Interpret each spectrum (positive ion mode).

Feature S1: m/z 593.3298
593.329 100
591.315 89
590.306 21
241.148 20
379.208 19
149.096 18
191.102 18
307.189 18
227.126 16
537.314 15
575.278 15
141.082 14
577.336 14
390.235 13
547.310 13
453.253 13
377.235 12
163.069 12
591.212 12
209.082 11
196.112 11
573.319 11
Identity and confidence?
Fragments with one fitting formula: 149.096 C10H13O+. Elutes at 4.1 min.

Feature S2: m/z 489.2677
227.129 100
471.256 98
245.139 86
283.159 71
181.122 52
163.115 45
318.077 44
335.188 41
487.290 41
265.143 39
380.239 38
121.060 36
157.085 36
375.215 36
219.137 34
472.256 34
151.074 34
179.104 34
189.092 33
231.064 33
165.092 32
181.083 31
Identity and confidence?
Tentative composition C24H41O10+. A better scan would help confirm this. Elutes at 4.1 min.

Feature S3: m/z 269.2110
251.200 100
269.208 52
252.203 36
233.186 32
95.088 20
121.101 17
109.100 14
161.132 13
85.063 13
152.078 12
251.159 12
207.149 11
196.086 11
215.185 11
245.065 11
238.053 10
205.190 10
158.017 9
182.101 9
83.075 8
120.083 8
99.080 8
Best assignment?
Mass differences fit H2O to 251.200. Fragments with one fitting formula: 121.101 C9H13+, 109.100 C8H13+. Elutes at 4.4 min.

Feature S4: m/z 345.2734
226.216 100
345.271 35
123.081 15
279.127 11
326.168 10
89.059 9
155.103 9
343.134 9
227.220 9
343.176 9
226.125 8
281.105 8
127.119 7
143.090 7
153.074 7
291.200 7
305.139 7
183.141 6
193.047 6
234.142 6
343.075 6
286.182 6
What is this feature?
Tentative composition C18H37N2O4+. A better scan would help confirm this. Elutes at 4.5 min.
Structure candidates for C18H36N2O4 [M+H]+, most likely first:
- CCCCCCCCCCCC(=O)NCCN(CCO)CC(=O)O 30%
- other 70%
Fragment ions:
- 123.081 = C8H11O+
- 226.216 = C14H28NO+ loss of C4H9NO3
- 345.271 = C18H37N2O4+ (precursor)

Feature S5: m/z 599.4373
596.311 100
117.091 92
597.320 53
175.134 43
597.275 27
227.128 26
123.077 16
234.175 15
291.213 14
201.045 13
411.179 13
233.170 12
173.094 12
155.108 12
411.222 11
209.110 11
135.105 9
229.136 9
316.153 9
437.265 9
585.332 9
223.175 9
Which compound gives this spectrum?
The ion is C30H63O11+. A better scan would help confirm this. Elutes at 4.8 min.

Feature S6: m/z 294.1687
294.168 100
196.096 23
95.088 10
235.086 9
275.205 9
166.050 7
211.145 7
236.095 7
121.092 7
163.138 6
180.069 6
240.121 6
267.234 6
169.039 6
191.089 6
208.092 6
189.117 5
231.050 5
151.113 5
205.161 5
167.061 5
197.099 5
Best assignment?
Tentative composition C16H24NO4+. A better scan would help confirm this. Elutes at 4.9 min.

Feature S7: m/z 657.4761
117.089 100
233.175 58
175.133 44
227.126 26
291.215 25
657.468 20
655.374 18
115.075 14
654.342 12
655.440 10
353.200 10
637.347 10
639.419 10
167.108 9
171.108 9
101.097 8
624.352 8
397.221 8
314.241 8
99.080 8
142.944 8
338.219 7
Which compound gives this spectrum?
The ion is C33H69O12+. A better scan would help confirm this. Elutes at 5.2 min.

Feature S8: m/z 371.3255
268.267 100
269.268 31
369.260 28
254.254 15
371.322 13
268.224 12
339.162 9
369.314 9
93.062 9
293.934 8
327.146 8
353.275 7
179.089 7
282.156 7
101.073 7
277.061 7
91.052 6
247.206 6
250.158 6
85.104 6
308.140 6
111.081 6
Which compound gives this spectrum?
Tentative composition C21H43N2O3+. A better scan would help confirm this. Much of the strong signal is not assigned to this ion. Elutes at 5.2 min.

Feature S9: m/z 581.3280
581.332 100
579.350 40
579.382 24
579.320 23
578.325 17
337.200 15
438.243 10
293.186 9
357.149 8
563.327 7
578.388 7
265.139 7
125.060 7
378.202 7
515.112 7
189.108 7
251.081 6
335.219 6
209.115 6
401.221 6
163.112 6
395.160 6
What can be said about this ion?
Fragments with one fitting formula: 163.112 C11H15O+, 125.060 C7H9O2+. Elutes at 5.2 min.

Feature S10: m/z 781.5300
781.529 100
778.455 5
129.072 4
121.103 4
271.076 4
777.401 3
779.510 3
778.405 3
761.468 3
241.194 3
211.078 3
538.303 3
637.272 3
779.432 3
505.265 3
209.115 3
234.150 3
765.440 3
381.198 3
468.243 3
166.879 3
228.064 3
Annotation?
Tentative composition C38H78NaO14+. Another ion of the same compound would help confirm this. Elutes at 5.4 min.

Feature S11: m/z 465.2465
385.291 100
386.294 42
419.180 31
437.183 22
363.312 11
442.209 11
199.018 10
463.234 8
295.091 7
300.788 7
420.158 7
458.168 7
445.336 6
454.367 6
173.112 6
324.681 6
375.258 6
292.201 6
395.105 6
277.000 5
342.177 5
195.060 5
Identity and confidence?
Tentative composition C20H42NaO8S+. A better scan would help confirm this. Much of the strong signal is not assigned to this ion. Elutes at 5.6 min.

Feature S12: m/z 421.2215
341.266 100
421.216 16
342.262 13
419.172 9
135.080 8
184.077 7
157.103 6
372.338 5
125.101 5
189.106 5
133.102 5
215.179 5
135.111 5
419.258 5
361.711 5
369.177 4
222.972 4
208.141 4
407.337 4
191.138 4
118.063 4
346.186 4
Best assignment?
Likely formula C18H38O7S ([M+Na]+, ion C18H38NaO7S+). A better scan would help confirm this. Elutes at 5.6 min.
Structure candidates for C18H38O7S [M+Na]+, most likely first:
- 2-[2-(2-dodecoxyethoxy)ethoxy]ethyl hydrogen sulfate, CCCCCCCCCCCCOCCOCCOCCOS(=O)(=O)O 40%
- other 60%
Fragment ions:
- 135.080 = C9H11O+
- 215.179 = C16H23+
- 341.266 = C18H38NaO4+ loss of SO3

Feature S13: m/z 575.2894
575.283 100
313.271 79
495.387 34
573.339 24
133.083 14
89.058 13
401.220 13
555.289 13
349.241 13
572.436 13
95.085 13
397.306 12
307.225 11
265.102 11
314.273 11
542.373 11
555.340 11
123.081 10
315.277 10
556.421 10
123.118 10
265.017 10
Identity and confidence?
Fragments with one fitting formula: 95.085 C7H11+. Elutes at 5.8 min.

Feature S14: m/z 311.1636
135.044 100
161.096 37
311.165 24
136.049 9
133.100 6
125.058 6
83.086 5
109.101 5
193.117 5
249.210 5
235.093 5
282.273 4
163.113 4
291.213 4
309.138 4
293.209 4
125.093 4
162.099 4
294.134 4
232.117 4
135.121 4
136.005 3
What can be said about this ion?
Tentatively Avobenzone, COc1ccc(C(=O)CC(=O)c2ccc(C(C)(C)C)cc2)cc1 (C20H22O3, [M+H]+). Class: Linear 1,3-diarylpropanoids. Elutes at 5.8 min.
Structure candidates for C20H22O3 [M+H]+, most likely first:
- Avobenzone, COc1ccc(C(=O)CC(=O)c2ccc(C(C)(C)C)cc2)cc1 58%
- other 42%
Fragment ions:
- 83.086 = C6H11+
- 109.101 = C8H13+
- 125.058 = C7H9O2+ loss of C13H14O
- 133.100 = C10H13+ loss of C10H10O3
- 135.044 = C8H7O2+ loss of C12H16O
- 161.096 = C11H13O+ loss of C9H10O2
- 311.165 = C20H23O3+ (precursor)

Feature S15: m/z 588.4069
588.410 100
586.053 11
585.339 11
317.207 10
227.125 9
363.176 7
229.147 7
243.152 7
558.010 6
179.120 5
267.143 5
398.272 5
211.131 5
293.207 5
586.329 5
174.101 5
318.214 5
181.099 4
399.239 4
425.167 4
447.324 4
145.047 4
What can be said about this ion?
Tentative composition C30H55N5NaO5+. Another ion of the same compound would help confirm this. Elutes at 5.9 min.
Fragment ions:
- 145.047 = C4H10NaO4+
- 174.101 = C8H13N3Na+
- 211.131 = C10H20NaO3+
- 227.125 = C10H20NaO4+
- 318.214 = C16H29N3NaO2+
- 363.176 = C16H26N3NaO5+•
- 398.272 = C17H37N5NaO4+ loss of C13H18O
- 447.324 = C29H41N3O+•
- 588.410 = C30H55N5NaO5+ (precursor)

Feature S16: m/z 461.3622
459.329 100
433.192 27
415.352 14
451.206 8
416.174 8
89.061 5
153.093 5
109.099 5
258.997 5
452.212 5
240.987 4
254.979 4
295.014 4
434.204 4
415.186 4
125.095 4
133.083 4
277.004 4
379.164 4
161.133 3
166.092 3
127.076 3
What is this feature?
Tentative composition C29H49O4+. Much of the strong signal is not assigned to this ion. Elutes at 6.0 min.

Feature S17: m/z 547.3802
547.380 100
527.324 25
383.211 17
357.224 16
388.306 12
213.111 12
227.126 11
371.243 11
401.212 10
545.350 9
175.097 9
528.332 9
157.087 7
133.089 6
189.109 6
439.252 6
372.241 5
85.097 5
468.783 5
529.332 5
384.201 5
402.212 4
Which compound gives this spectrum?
Tentative composition C27H56NaO9+. Another ion of the same compound would help confirm this. Elutes at 6.0 min.

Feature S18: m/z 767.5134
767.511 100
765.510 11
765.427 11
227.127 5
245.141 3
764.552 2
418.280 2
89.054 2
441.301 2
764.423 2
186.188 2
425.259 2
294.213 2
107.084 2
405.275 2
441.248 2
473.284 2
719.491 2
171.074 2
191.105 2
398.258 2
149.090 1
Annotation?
Tentative composition C37H76NaO14+. Another ion of the same compound would help confirm this. Elutes at 6.0 min.

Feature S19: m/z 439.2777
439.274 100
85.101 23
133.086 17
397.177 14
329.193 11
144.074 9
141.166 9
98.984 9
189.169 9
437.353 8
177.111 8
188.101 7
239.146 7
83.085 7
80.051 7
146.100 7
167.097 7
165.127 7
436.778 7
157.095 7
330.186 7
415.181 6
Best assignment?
Fragments with one fitting formula: 85.101 C6H13+, 83.085 C6H11+. Elutes at 6.0 min.

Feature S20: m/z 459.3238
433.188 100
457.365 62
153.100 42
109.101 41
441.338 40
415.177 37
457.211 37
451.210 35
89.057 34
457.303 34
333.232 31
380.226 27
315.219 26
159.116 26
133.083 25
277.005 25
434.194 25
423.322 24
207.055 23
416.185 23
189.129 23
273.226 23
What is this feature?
Fragments with one fitting formula: 159.116 C12H15+, 109.101 C8H13+. Elutes at 6.0 min.

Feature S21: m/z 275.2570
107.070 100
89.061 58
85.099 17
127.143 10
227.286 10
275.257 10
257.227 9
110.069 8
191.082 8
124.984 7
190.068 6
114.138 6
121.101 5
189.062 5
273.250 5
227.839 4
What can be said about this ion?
Tentative composition C16H35O3+. A better scan would help confirm this. Elutes at 6.5 min.
Structure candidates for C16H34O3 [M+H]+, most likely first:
- 2-(2-dodecoxyethoxy)ethanol, CCCCCCCCCCCCOCCOCCO 21%
- other 79%
Fragment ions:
- 107.070 = C4H11O3+ loss of C12H24
- 121.101 = C9H13+ loss of C7H22O3

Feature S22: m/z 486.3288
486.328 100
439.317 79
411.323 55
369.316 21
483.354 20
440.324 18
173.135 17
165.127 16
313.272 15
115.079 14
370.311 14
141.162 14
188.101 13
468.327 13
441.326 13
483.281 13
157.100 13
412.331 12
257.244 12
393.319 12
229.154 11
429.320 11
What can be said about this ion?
Tentative composition C30H45O5+. The selected precursor is its M+1 isotope peak. Elutes at 6.5 min.
